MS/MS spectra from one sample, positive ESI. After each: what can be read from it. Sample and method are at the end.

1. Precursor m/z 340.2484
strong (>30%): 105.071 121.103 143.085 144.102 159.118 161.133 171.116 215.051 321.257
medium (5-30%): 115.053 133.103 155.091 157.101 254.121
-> Ion formula probably C19H34NO4+. Some main peaks are unassigned, so the spectrum may be mixed. tR 7.1 min. CE 15.

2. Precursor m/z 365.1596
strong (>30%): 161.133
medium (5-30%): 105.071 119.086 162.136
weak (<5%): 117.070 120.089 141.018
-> C19H25O7+; most likely C19H24O7 as [M+H]+. No structure assigned. tR 7.2 min. CE 15.
Ranked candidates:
- CC(C)Cc1ccc(C(C)C(=O)OCC(O)C2OC(=O)C(O)=C2O)cc1 as [M+H]+: 0.25
- CC(C)Cc1ccc(C(C)C(=O)OC2OC(C(=O)O)C(O)C(O)C2O)cc1 as [M+H-H2O]+: 0.18
- CC(C)Cc1ccc(C(C)C(=O)OC2C(=O)C(=O)OC2C(O)CO)cc1 as [M+H]+: 0.07
- something else: 0.50
Annotated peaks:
- 105.071 = C8H9+
- 119.086 = C9H11+
- 161.133 = C12H17+

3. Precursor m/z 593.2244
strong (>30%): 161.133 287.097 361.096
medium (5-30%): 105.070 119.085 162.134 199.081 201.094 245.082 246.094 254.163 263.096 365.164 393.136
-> Likely multiply charged ion. Another ion of the same compound would help confirm this. tR 7.2 min. CE 15.

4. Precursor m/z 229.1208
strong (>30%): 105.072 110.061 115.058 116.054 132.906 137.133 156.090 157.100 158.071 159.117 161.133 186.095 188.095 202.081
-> The ion is C13H18NaO2+. Another ion of the same compound would help confirm this. Some main peaks are unassigned, so the spectrum may be mixed. tR 7.2 min. CE 15.

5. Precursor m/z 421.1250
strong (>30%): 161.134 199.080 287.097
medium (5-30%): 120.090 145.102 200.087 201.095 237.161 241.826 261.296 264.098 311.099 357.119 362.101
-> By mass alone: 145.102 C11H13+. Ranked ion formulas (unconfirmed): C20H25N2O4S2+, score 0.16. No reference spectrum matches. tR 7.3 min. CE 15.

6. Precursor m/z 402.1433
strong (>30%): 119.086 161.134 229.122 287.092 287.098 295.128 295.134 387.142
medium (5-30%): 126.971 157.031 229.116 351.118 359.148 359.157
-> Likely multiply charged ion. Another ion of the same compound would help confirm this. tR 7.3 min. CE 15.

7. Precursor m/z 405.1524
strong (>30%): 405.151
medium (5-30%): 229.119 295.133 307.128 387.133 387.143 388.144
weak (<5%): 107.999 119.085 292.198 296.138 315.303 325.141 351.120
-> C19H26NaO8+; most likely C19H26O8 as [M+Na]+. No structure assigned. Likely class: Organooxygen compounds. A better scan would help confirm this. tR 7.3 min. CE 15.
Ranked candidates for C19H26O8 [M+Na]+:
- CC(C)Cc1ccc(C(C)C(=O)OC2OC(C(=O)O)C(O)C(O)C2O)cc1: 0.43
- something else: 0.57
Annotated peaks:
- 119.085 = C9H11+
- 229.119 = C13H18NaO2+
- 295.133 = C17H20NaO3+
- 325.141 = C18H22NaO4+ (loss of CH4O4)
- 387.143 = C19H24NaO7+ (loss of H2O)
- 405.151 = precursor

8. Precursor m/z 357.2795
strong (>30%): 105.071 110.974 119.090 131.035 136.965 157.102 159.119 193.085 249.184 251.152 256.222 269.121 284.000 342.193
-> The ion is C24H37O2+. A better scan would help confirm this. Some main peaks are unassigned, so the spectrum may be mixed. tR 7.3 min. CE 15.

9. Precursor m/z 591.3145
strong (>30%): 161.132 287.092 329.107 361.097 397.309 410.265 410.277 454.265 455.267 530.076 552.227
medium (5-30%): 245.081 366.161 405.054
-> Ion formula probably C30H48NaO10+. A better scan would help confirm this. tR 7.3 min. CE 15.

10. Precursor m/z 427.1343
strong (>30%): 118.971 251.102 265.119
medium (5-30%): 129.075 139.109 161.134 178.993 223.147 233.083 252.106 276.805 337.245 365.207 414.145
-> Precursor loses C6H8O6 to 251.102. By mass alone: 161.134 C12H17+. Formula: undetermined. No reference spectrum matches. tR 7.4 min. CE 15.

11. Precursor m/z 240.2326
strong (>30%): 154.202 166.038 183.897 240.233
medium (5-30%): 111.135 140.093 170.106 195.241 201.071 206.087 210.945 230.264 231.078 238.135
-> The ion is C15H30NO+. A better scan would help confirm this. Some main peaks are unassigned, so the spectrum may be mixed. tR 7.4 min. CE 15.

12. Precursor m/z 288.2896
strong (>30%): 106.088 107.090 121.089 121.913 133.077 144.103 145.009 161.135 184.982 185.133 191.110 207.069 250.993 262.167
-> Ion formula probably C17H38NO2+. A better scan would help confirm this. Some main peaks are unassigned, so the spectrum may be mixed. tR 7.4 min. CE 15.

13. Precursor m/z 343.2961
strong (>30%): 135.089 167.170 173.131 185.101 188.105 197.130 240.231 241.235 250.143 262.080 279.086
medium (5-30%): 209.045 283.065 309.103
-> Ion formula probably C19H39N2O3+. Some main peaks are unassigned, so the spectrum may be mixed. tR 7.4 min. CE 15.

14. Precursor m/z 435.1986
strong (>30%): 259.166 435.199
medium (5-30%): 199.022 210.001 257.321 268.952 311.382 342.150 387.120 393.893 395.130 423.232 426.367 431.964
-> Ion formula probably C21H32NaO8+. Some main peaks are unassigned, so the spectrum may be mixed. tR 7.4 min. CE 15.

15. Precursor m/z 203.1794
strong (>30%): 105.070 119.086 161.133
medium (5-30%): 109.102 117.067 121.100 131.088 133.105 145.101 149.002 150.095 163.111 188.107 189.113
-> Ion formula probably C15H23+. tR 7.4 min. CE 15.
Annotated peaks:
- 105.070 = C8H9+ (loss of C7H14)
- 109.102 = C8H13+ (loss of C7H10)
- 119.086 = C9H11+ (loss of C6H12)
- 121.100 = C9H13+ (loss of C6H10)
- 145.101 = C11H13+ (loss of C4H10)
- 161.133 = C12H17+ (loss of C3H6)

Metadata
Mass spectrometer: Waters SYNAPT G2-S
